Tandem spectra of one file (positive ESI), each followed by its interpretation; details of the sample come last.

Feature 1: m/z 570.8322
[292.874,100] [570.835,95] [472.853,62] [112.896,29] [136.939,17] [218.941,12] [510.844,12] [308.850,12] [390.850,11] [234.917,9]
Reads as inorganic or metal-containing ion. Confidence 0.80. RT 25 s.

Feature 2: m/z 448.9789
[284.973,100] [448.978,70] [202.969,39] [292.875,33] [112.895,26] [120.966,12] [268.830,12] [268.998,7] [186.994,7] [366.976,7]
Reads as inorganic or metal-containing ion. Confidence 0.80. RT 23 s.

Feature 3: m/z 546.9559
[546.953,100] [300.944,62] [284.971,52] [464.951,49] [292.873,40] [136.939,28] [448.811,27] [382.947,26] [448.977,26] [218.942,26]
Reads as inorganic or metal-containing ion. Confidence 0.80. RT 23 s.

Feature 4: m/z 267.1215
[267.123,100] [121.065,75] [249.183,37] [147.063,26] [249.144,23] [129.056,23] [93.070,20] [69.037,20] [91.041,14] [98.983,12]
Best ion formula, uncertain: C12H20NaO5+. The call may need more than this one scan. RT 32 s.

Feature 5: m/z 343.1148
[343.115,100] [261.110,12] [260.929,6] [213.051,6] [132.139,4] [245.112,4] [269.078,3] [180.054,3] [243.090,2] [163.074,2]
Best ion formula, uncertain: C17H20NaO6+. Confidence 0.56. RT 27 s.
Peak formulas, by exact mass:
343.115 precursor
269.078 C14H14NaO4+
213.051 C11H10NaO3+
180.054 C11H9NaO+•
163.074 C10H11O2+

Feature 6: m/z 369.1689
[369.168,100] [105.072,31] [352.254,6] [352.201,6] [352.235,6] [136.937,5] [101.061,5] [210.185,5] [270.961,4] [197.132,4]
Ion formula C22H25O5+; adduct and structure open. Another ion of the same compound would help confirm this. RT 32 s.

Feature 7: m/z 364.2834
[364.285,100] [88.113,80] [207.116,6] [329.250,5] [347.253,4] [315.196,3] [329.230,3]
Best ion formula, uncertain: C22H38NO3+. Confidence 0.77. RT 58 s.
Peak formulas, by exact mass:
364.285 precursor
88.113 C5H14N+
Ranked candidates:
CCC[N+](C)(C)CC(O)COC(=O)C(C)(C)CC(CC)c1ccccc1 as [M]+ (0.16)
CCCC(C)COC1=C(OC)CC=CC(CCC(=O)N(CC)CCC)=C1 as [M+H]+ (0.05)
other (0.79)

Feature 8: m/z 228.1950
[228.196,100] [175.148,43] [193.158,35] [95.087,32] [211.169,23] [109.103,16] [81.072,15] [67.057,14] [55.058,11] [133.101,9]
Ion formula C13H26NO2+; adduct and structure open. RT 31 s.

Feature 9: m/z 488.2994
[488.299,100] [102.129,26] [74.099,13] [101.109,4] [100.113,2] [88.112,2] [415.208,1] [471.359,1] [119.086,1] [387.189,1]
Small ions: 100.113 C6H14N+, 88.112 C5H14N+. RT 33 s.

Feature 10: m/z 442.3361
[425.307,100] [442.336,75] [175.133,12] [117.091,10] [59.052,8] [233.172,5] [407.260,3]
Best ion formula, uncertain: C21H48NO8+. The call may need more than this one scan. RT 30 s.

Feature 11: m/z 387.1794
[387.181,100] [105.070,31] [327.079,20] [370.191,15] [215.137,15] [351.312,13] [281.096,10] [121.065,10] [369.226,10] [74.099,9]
Best ion formula, uncertain: C22H27O6+. RT 58 s.

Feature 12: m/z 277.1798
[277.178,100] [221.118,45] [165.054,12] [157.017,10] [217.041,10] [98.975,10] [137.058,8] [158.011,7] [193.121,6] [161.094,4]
Best ion formula, uncertain: C17H25O3+. This scan alone may not settle the call. Confidence 0.67. RT 47 s.
Peak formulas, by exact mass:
277.178 precursor
221.118 C13H17O3+
193.121 C12H17O2+
165.054 C9H9O3+
137.058 C8H9O2+

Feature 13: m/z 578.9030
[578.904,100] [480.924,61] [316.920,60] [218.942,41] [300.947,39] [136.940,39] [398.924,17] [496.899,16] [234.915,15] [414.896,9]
Reads as inorganic or metal-containing ion. Confidence 0.80. RT 25 s.

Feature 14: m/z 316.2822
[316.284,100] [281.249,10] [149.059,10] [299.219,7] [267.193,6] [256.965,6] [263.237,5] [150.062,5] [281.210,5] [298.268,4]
Best ion formula, uncertain: C18H38NO3+. RT 42 s.

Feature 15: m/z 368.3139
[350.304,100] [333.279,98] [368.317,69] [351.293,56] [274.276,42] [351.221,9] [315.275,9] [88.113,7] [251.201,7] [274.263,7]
Mass differences fit H2O to 350.304, H2O + NH3 to 333.279. RT 58 s.

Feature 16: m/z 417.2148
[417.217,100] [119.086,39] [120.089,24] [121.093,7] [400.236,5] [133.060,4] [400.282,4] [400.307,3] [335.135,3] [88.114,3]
Small ions: 119.086 C9H11+. RT 37 s.

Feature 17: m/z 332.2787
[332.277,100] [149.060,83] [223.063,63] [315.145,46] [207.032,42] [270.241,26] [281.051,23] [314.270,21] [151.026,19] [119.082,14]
Best ion formula, uncertain: C18H38NO4+. RT 55 s.

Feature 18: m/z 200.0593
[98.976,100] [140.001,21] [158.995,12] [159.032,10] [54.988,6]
Likely calcium adduct ion: CaC7H14NO3+. Confidence 0.58. RT 55 s.

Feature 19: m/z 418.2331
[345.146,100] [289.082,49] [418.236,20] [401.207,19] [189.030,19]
Mass differences fit NH3 to 401.207. Candidate ion formulas, none certain: C22H32N3O5+, score 0.67; C20H37NO6P+, score 0.23. Under C22H32N3O5+: fragment formulas: 401.207 C22H29N2O5+, 345.146 C18H21N2O5+, 289.082 C14H13N2O5+, 189.030 C9H5N2O3+. RT 46 s.

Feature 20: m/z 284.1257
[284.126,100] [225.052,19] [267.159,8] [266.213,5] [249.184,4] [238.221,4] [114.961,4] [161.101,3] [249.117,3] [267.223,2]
Mass differences fit C3H9N to 225.052. RT 24 s.

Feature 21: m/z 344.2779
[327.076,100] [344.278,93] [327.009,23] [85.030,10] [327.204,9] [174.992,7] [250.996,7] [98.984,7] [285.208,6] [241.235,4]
Best ion formula, uncertain: C19H38NO4+. Much of the strong signal is not assigned to this ion. RT 42 s.

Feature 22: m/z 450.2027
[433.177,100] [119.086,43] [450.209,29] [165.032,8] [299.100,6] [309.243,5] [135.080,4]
Mass differences fit NH3 to 433.177. Small ions: 119.086 C9H11+. Candidate ion formulas, none certain: C22H32N3O5S+, score 0.40; C20H33N3NaO5S+, score 0.13. RT 59 s.

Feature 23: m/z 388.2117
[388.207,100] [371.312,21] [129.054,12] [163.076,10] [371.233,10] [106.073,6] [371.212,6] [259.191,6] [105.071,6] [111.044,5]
Unassigned. RT 56 s.

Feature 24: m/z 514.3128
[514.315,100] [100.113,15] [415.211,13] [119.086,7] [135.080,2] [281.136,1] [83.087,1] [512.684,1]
Small ions: 119.086 C9H11+, 100.113 C6H14N+, 83.087 C6H11+. Candidate ion formulas, none certain: C30H44NO6+, score 0.20. RT 38 s.

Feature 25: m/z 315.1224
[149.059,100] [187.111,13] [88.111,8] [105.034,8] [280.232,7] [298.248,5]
Tentatively Diethylene glycol dibenzoate, O=C(OCCOCCOC(=O)c1ccccc1)c1ccccc1 (C18H18O5, [M+H]+). This scan alone may not settle the call. Confidence 0.57. RT 42 s.
Peak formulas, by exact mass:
187.111 C13H15O+
149.059 C9H9O2+
105.034 C7H5O+
Ranked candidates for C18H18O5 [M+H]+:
Diethylene glycol dibenzoate, O=C(OCCOCCOC(=O)c1ccccc1)c1ccccc1 (0.57)
other (0.43)

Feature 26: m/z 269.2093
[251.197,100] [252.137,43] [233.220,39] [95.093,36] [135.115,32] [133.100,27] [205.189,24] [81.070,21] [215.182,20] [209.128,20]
Best ion formula, uncertain: C16H29O3+. RT 57 s.

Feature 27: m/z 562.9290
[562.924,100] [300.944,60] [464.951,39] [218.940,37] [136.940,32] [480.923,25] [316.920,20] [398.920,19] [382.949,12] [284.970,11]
Reads as inorganic or metal-containing ion. Confidence 0.80. RT 25 s.

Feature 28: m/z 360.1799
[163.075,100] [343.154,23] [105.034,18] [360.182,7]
Tentatively Di(propylene glycol) dibenzoate, CC(COCC(C)OC(=O)c1ccccc1)OC(=O)c1ccccc1 or a related isomer (C20H22O5, [M+NH4]+). Confidence 0.58. RT 55 s.
Peak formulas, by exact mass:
360.182 precursor
343.154 C20H23O5+
163.075 C10H11O2+
105.034 C7H5O+
Ranked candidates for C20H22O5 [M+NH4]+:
Di(propylene glycol) dibenzoate, CC(COCC(C)OC(=O)c1ccccc1)OC(=O)c1ccccc1 (0.40)
3-(3-benzoyloxypropoxy)propyl benzoate, O=C(OCCCOCCCOC(=O)c1ccccc1)c1ccccc1 (0.08)
2-(2-benzoyloxypropoxy)propyl benzoate, CC(COC(=O)c1ccccc1)OCC(C)OC(=O)c1ccccc1 (0.04)
2-(1-benzoyloxypropan-2-yloxy)propyl benzoate, CC(COC(=O)c1ccccc1)OC(C)COC(=O)c1ccccc1 (0.03)
other (0.45)

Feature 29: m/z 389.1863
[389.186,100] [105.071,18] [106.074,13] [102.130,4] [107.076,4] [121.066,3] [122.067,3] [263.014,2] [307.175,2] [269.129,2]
Best ion formula, uncertain: C22H27O6+. The selected precursor is its M+2 isotope peak. RT 32 s.

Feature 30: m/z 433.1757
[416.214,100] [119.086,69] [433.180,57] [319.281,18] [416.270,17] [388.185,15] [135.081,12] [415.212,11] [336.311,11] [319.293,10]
Small ions: 135.081 C9H11O+, 119.086 C9H11+. RT 56 s.

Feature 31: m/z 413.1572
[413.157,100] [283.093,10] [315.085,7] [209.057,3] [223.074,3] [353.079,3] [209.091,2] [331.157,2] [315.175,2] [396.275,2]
Best ion formula, uncertain: C21H26NaO7+. This scan alone may not settle the call. RT 28 s.

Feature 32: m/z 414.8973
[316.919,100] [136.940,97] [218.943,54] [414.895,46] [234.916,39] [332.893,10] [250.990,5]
Reads as inorganic or metal-containing ion. Confidence 0.80. RT 25 s.

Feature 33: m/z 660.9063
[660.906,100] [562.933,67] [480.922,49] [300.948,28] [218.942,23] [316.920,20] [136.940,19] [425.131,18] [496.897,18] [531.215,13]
Reads as inorganic or metal-containing ion. Confidence 0.80. RT 26 s.

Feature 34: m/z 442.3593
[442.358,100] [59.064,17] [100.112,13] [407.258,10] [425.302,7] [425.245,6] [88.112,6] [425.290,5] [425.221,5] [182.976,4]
Small ions: 100.112 C6H14N+, 88.112 C5H14N+. RT 54 s.

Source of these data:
Organism: Homo sapiens
Genotype: ACADM knockdown (shACADM6)
Material: cultured cells
Strain: GSC 8-11
Data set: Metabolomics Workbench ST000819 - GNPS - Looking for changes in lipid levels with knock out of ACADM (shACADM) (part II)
Keywords: Metabolomics Workbench, ST000819, MS analysis
